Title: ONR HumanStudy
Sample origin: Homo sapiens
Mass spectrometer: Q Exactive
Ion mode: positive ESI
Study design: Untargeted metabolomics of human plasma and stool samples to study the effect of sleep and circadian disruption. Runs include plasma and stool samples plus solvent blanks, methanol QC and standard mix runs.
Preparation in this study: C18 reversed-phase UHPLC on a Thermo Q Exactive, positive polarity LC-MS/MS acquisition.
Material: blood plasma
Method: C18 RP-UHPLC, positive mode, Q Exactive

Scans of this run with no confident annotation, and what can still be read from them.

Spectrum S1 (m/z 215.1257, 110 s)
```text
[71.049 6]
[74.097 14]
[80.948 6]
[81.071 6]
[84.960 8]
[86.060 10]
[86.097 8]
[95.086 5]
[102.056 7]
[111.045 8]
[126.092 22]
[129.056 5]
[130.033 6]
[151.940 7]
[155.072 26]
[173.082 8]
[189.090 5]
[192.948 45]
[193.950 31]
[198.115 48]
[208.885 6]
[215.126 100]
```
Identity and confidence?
Small ions: 86.097 C5H12N+, 74.097 C4H12N+. Possible markers: 86.097 (leucine or isoleucine immonium).

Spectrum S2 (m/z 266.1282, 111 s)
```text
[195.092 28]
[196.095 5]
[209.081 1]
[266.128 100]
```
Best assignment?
Ion C16H16N3O+, likely [M+H]+ of C16H15N3O; structure open. (p = 0.73).
Annotated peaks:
- 195.092 = C13H11N2+ (C3H5NO lost)
- 266.128 = C16H16N3O+ precursor

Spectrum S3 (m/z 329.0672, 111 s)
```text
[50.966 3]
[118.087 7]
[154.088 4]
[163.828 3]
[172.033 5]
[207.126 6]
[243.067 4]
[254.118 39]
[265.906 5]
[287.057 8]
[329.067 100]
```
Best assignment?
The ion is C13H14N4NaO3S+. This ion alone may not settle the call.

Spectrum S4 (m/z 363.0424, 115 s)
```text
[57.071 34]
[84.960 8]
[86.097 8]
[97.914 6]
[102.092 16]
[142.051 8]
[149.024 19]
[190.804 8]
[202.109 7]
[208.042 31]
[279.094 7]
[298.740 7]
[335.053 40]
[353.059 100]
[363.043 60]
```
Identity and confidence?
Small ions: 86.097 C5H12N+, 57.071 C4H9+.

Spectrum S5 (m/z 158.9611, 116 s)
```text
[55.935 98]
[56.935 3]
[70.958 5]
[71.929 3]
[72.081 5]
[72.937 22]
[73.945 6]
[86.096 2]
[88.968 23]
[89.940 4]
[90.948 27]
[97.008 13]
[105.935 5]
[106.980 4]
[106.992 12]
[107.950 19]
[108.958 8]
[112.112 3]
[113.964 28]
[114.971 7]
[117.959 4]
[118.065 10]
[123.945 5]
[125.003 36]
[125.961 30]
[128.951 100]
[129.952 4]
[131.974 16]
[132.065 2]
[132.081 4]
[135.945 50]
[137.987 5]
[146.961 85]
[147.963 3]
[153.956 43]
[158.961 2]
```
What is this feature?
Reads as inorganic or metal-containing ion. (p = 0.80)

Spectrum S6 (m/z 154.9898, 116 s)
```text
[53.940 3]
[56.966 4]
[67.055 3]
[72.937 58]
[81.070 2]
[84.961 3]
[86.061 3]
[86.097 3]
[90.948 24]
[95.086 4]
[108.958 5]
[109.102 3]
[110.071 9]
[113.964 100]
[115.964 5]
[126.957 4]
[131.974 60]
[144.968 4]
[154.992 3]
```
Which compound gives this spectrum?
Reads as inorganic or metal-containing ion. (p = 0.80)

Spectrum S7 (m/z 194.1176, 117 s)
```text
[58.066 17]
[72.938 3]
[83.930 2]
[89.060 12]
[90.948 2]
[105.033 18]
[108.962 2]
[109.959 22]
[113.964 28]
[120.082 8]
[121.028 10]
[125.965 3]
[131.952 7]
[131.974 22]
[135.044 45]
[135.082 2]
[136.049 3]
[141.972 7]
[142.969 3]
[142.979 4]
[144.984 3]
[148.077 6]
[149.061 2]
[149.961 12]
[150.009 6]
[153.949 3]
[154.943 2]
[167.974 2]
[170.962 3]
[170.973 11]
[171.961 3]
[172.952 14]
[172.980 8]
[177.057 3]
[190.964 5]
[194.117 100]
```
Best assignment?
Ion C11H16NO2+, likely [M+H]+ of C11H15NO2; structure open.

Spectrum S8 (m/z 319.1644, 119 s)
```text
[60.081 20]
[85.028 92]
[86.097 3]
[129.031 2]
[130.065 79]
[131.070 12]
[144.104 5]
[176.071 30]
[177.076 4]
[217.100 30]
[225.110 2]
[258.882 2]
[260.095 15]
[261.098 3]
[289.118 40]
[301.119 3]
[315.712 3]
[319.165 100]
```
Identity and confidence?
Likely C[N+](C)(C)CC(CC(=O)[O-])OC(=O)Cc1c[nH]c2ccccc12 (C17H22N2O4, [M+H]+). (p = 0.73).
Annotated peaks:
- 60.081 = C3H10N+ protonated trimethylamine
- 85.028 = C4H5O2+ acylcarnitine marker
- 130.065 = C9H8N+ indolylmethyl (quinolinium)
- 176.071 = C10H10NO2+ (C7H13NO2 lost)
- 289.118 = C15H17N2O4+ (C2H6 lost)
- 319.165 = C17H23N2O4+ precursor
Possible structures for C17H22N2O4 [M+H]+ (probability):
- 73% C[N+](C)(C)CC(CC(=O)[O-])OC(=O)Cc1c[nH]c2ccccc12
- 27% not listed

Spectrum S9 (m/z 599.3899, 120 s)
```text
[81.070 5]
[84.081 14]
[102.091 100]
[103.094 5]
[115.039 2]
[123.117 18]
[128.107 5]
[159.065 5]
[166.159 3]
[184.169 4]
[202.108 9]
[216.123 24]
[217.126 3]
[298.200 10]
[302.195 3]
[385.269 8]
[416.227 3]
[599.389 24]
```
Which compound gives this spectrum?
Small ions: 123.117 C9H15+, 84.081 C5H10N+. Ranked ion formulas (unconfirmed): C31H55N2O9+ (score 0.21, explains 88%).

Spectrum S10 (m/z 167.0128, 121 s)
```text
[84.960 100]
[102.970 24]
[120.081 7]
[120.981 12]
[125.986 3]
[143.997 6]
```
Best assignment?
Reads as inorganic or metal-containing ion. (p = 0.80)

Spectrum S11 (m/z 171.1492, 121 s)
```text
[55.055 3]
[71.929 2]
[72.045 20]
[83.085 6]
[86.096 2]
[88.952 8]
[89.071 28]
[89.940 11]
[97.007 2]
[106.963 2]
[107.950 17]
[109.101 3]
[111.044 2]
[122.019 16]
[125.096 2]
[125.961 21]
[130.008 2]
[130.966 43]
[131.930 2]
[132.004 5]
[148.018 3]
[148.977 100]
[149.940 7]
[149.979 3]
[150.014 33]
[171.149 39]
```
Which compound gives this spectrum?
Ion formula probably C9H19N2O+. A better scan would help confirm this. Some main peaks are unassigned, so the spectrum may be mixed.

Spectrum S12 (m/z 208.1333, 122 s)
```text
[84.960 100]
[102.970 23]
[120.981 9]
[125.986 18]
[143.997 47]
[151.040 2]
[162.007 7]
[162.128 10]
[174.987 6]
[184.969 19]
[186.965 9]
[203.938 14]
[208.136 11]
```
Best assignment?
Ion formula probably C12H18NO2+. Some main peaks are unassigned, so the spectrum may be mixed.

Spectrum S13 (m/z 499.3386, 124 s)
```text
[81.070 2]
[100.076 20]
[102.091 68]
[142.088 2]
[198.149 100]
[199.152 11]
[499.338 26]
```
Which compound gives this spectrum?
Ranked ion formulas (unconfirmed): C26H47N2O7+ (score 0.22, explains 67%).

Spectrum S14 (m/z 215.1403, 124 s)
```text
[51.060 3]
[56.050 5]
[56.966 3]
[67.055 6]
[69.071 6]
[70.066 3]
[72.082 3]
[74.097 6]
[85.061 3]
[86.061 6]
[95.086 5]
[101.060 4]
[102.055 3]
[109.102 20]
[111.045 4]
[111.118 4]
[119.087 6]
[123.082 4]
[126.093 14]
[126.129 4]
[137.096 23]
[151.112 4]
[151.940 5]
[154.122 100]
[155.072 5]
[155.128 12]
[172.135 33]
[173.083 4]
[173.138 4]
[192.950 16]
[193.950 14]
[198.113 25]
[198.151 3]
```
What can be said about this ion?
Likely Dethiobiotin, CC1NC(=O)NC1CCCCCC(=O)O (C10H18N2O3, [M+H]+). (p = 0.74).
Annotated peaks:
- 56.050 = C3H6N+ (C7H13NO3 lost)
- 67.055 = C5H7+ (C5H12N2O3 lost)
- 69.071 = C5H9+ (C5H10N2O3 lost)
- 74.097 = C4H12N+ (C6H7NO3 lost)
- 86.061 = C4H8NO+ (C6H11NO2 lost)
- 95.086 = C7H11+ (C3H8N2O3 lost)
- 101.060 = C5H9O2+ (C5H10N2O lost)
- 109.102 = C8H13+ (C2H6N2O3 lost)
- 111.045 = C6H7O2+ (C4H12N2O lost)
- 111.118 = C8H15+ (C2H4N2O3 lost)
- 119.087 = C9H11+ (CH8N2O3 lost)
- 126.129 = C8H16N+ (C2H3NO3 lost)
- 137.096 = C9H13O+ (CH6N2O2 lost)
- 154.122 = C9H16NO+ (CH3NO2 lost)
- 198.113 = C10H16NO3+ (NH3 lost)
Possible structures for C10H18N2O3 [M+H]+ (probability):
- 74% Dethiobiotin, CC1NC(=O)NC1CCCCCC(=O)O
- 26% not listed

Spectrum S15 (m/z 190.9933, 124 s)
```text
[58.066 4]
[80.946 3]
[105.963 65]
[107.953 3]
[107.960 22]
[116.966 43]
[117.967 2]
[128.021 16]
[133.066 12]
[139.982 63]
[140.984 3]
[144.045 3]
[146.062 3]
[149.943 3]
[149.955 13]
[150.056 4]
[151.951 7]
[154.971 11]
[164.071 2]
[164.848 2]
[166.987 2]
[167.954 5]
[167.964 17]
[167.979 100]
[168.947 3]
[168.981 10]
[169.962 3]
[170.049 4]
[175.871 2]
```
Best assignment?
Reads as inorganic or metal-containing ion. (p = 0.80)
